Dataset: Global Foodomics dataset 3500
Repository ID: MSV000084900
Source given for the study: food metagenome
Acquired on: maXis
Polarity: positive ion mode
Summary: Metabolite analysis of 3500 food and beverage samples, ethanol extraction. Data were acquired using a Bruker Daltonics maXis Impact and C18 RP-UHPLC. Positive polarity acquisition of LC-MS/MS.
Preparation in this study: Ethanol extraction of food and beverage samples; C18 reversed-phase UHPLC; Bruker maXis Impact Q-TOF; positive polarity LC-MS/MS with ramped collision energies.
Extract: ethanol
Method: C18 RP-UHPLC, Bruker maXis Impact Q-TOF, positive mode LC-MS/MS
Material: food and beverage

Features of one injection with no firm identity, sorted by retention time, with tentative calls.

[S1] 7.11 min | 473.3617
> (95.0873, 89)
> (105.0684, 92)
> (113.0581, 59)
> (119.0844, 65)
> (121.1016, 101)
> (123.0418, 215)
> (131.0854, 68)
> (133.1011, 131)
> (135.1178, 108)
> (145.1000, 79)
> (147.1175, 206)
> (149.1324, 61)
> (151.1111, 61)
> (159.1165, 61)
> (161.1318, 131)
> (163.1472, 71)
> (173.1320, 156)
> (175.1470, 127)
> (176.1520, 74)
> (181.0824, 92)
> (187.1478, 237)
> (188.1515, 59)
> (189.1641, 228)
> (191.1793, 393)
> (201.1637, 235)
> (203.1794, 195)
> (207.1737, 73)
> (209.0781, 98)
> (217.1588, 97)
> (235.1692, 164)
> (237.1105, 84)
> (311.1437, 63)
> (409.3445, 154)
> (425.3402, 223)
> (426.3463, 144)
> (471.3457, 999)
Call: Ion formula C30H49O4+; adduct and structure open. Likely class: Prenol lipids. Confidence 1.00.
Peak formulas, by exact mass: 121.1016 C9H13+; 131.0854 C10H11+; 133.1011 C10H13+; 147.1175 C11H15+; 149.1324 C11H17+; 151.1111 C10H15O+; 159.1165 C12H15+; 161.1318 C12H17+; 163.1472 C12H19+; 173.1320 C13H17+; 187.1478 C14H19+; 189.1641 C14H21+; 191.1793 C14H23+; 201.1637 C15H21+; 203.1794 C15H23+; 207.1737 C14H23O+; 217.1588 C15H21O+; 235.1692 C15H23O2+; 425.3402 C29H45O2+ (CH4O2 lost)

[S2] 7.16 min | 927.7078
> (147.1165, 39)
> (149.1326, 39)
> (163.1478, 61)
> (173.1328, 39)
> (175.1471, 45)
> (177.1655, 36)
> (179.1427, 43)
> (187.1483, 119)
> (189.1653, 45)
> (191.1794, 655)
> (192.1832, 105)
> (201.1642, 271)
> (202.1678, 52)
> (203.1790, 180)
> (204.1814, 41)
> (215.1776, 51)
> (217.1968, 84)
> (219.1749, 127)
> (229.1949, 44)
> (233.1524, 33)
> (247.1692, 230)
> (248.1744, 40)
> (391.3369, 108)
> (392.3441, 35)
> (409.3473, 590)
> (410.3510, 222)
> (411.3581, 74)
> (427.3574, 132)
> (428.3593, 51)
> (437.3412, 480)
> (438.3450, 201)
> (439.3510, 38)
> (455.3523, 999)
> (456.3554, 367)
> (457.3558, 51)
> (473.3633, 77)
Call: Best ion formula, uncertain: C60H95O7+. This ion alone may not settle the call. Confidence 0.77.
Peak formulas, by exact mass: 163.1478 C12H19+; 175.1471 C13H19+; 179.1427 C12H19O+; 187.1483 C14H19+; 191.1794 C14H23+; 201.1642 C15H21+; 203.1790 C15H23+; 219.1749 C15H23O+; 229.1949 C17H25+; 247.1692 C16H23O2+; 391.3369 C29H43+; 409.3473 C29H45O+; 427.3574 C29H47O2+; 437.3412 C30H45O2+; 455.3523 C30H47O3+; 473.3633 C30H49O4+

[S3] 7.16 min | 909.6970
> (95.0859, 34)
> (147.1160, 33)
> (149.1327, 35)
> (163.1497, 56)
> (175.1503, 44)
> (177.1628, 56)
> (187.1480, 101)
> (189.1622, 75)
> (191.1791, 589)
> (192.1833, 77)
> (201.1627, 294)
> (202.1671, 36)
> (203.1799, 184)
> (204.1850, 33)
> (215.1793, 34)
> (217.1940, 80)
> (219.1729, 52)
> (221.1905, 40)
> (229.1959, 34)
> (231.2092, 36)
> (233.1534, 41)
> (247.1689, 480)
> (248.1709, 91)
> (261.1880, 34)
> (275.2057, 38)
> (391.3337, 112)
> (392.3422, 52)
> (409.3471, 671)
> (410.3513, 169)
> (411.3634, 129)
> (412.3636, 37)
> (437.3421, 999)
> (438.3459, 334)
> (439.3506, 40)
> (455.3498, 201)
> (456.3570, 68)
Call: Best ion formula, uncertain: C60H93O6+. Confidence 0.86.
Peak formulas, by exact mass: 177.1628 C13H21+; 187.1480 C14H19+; 191.1791 C14H23+; 201.1627 C15H21+; 203.1799 C15H23+; 217.1940 C16H25+; 233.1534 C15H21O2+; 247.1689 C16H23O2+; 409.3471 C29H45O+; 437.3421 C30H45O2+

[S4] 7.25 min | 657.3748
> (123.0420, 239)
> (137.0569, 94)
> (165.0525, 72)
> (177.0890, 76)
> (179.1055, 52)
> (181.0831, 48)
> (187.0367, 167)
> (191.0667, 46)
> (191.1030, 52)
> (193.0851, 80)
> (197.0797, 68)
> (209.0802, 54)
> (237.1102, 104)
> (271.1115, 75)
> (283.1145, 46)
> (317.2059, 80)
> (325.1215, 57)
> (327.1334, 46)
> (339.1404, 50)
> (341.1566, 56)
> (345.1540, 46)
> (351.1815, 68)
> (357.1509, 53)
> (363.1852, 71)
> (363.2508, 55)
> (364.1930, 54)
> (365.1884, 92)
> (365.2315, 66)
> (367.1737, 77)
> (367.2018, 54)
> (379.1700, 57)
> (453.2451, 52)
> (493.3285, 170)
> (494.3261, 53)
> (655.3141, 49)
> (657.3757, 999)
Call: Likely formula C39H54O7 ([M+Na]+, ion C39H54NaO7+). This ion alone may not settle the call. Confidence 0.72.
Peak formulas, by exact mass: 165.0525 C7H10NaO3+; 177.0890 C9H14NaO2+; 179.1055 C11H15O2+; 181.0831 C8H14NaO3+; 187.0367 C9H8NaO3+; 193.0851 C11H13O3+; 197.0797 C10H13O4+; 271.1115 C20H15O+; 283.1145 C12H20NaO6+; 325.1215 C23H17O2+; 339.1404 C15H24NaO7+; 341.1566 C15H26NaO7+; 363.2508 C20H36NaO4+; 365.1884 C25H26NaO+; 365.2315 C21H33O5+; 367.1737 C17H28NaO7+; 367.2018 C25H28NaO+; 493.3285 C30H46NaO4+; 657.3757 C39H54NaO7+ precursor

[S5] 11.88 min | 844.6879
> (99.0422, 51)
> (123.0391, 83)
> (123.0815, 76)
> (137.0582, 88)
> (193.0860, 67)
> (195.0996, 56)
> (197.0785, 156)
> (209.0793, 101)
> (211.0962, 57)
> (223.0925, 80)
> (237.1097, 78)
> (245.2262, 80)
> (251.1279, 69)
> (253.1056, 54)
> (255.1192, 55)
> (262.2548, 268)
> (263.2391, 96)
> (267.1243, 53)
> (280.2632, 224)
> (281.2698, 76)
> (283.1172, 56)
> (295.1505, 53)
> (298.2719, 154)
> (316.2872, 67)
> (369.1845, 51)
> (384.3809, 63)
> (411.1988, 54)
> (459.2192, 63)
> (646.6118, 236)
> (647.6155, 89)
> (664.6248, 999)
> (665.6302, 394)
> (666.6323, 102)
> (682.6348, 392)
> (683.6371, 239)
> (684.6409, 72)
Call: Likely formula C48H93NO10 ([M+H]+, ion C48H94NO10+). This scan alone may not settle the call. Confidence 0.92.
Peak formulas, by exact mass: 193.0860 C11H13O3+; 211.0962 C11H15O4+; 245.2262 C18H29+; 251.1279 C14H19O4+; 280.2632 C18H34NO+; 283.1172 C14H19O6+; 646.6118 C42H80NO3+; 664.6248 C42H82NO4+; 682.6348 C42H84NO5+

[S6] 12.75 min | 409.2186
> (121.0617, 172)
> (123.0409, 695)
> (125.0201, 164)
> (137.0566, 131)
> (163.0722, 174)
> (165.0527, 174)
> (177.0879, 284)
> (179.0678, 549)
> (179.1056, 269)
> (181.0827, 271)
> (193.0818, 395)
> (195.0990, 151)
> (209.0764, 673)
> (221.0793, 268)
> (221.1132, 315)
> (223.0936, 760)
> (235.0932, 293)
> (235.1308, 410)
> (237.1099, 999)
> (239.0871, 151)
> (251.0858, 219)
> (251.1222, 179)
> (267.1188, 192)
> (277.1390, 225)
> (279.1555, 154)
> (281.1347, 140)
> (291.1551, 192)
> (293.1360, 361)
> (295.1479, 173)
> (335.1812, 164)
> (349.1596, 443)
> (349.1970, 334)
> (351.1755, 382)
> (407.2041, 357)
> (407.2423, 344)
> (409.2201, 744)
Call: Best ion formula, uncertain: C20H34NaO7+. The call may need more than this one scan.
